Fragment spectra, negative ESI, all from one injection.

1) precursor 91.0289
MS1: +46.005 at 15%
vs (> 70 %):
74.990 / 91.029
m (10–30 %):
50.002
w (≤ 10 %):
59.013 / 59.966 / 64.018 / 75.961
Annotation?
Small ions: 64.018 C4H2N-. Retention time: 6.1 min. CE 35.

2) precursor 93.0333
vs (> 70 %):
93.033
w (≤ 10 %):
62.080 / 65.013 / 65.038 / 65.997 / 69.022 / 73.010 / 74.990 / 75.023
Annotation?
Losses from the precursor: H2O to 75.023, CO to 65.038. Small ions: 65.038 C5H5-. Retention time: 5.9 min. CE 35.

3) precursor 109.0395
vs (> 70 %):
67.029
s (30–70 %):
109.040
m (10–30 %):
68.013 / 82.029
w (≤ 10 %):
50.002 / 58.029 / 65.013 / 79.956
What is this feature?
Losses from the precursor: HCN to 82.029, C2H2O to 67.029. Small ions: 82.029 C4H4NO-, 68.013 C3H2NO-, 67.029 C3H3N2-. Retention time: 6.5 min. CE 35.

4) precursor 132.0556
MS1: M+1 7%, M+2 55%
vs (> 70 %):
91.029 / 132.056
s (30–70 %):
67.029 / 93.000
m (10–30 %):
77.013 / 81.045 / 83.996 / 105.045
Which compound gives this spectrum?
Losses from the precursor: HCN to 105.045. Small ions: 105.045 C6H5N2-, 91.029 C5H3N2-. Retention time: 6.0 min. CE 35.

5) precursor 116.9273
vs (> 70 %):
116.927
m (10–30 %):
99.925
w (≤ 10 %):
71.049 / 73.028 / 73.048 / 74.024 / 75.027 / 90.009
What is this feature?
Not annotated. Retention time: 6.3 min. CE 35.

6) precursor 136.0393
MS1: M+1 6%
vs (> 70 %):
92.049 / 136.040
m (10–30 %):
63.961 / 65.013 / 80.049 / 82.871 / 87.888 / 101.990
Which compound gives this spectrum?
Losses from the precursor: CO2 to 92.049. Small ions: 92.049 C6H6N-, 80.049 C5H6N-. Retention time: 6.2 min. CE 35.

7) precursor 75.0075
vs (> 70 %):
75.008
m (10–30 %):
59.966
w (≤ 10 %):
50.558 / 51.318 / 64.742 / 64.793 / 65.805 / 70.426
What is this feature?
Reads as inorganic or metal-containing ion. This scan alone may not settle the call. Confidence 0.78. Retention time: 6.5 min. CE 35.

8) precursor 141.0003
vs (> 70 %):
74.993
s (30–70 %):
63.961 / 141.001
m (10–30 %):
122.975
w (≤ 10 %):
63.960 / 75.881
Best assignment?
Ion formula probably C6H5O2S-. Retention time: 6.0 min. CE 35.

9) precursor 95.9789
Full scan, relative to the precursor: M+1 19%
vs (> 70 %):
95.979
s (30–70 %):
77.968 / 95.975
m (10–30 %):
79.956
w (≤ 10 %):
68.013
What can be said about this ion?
Reads as inorganic or metal-containing ion. Confidence 0.80. Retention time: 6.5 min. CE 35.

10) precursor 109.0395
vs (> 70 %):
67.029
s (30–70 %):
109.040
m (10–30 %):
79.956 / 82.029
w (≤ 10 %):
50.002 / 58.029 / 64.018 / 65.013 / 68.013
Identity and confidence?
Losses from the precursor: HCN to 82.029, C2H2O to 67.029. Small ions: 82.029 C4H4NO-, 68.013 C3H2NO-, 67.029 C3H3N2-, 64.018 C4H2N-. Retention time: 5.9 min. CE 35.

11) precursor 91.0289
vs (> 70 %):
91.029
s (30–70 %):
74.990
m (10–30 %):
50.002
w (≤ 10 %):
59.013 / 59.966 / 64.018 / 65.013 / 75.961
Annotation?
Small ions: 64.018 C4H2N-. The spectrum may be mixed. Retention time: 6.5 min. CE 35.

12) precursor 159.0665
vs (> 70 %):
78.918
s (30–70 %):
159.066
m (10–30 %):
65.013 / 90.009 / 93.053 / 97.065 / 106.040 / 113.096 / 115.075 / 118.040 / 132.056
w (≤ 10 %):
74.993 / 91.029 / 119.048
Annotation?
Losses from the precursor: CO2 to 115.075. Small ions: 118.040 C6H4N3-, 115.075 C6H11O2-, 106.040 C5H4N3-, 97.065 C6H9O-, 91.029 C5H3N2-. Retention time: 6.0 min. CE 35.

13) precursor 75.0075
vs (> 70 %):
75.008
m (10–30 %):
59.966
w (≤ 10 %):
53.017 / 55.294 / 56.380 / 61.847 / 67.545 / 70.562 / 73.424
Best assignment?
Reads as inorganic or metal-containing ion. This scan alone may not settle the call. Confidence 0.78. Retention time: 6.1 min. CE 35.

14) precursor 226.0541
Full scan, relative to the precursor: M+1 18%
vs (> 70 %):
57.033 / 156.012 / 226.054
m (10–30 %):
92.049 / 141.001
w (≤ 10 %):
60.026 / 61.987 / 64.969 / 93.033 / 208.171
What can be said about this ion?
Small ions: 92.049 C6H6N-, 57.033 C3H5O-. Retention time: 6.1 min. CE 35.

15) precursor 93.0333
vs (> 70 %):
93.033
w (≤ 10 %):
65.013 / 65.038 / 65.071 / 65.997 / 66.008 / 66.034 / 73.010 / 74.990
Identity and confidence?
Losses from the precursor: CO to 65.038. Small ions: 65.038 C5H5-. Retention time: 6.5 min. CE 35.

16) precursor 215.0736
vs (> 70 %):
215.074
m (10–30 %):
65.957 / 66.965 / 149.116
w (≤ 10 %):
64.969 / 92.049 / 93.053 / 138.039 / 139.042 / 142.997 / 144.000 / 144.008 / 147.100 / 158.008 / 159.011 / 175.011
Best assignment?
No confident match or formula. Retention time: 6.4 min. CE 35.

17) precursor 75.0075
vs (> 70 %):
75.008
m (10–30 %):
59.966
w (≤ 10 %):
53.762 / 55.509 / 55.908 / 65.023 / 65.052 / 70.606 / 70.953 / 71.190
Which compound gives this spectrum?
Reads as inorganic or metal-containing ion. Confidence 0.65. Retention time: 5.9 min. CE 35.

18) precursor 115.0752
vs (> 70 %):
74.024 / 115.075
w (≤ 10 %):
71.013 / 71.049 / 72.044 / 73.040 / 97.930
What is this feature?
Likely formula C6H12O2 ([M-H]-, ion C6H11O2-). Retention time: 6.4 min. CE 35.

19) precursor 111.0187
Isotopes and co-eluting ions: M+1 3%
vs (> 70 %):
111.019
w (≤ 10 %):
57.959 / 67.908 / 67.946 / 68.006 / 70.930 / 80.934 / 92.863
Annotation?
Reads as inorganic or metal-containing ion. Confidence 0.65. Retention time: 6.2 min. CE 35.

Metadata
Acquired on: Q Exactive
Preparation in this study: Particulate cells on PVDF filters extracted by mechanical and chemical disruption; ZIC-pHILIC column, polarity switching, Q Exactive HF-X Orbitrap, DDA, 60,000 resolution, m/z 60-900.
This injection: run type: standard; method: HILIC negative mode DDA; material: standard mix of compounds in water; chromatography: HILIC; SeQuant ZIC- pHILIC (150 x 2.1mm,5um); sample source: Standards
Study: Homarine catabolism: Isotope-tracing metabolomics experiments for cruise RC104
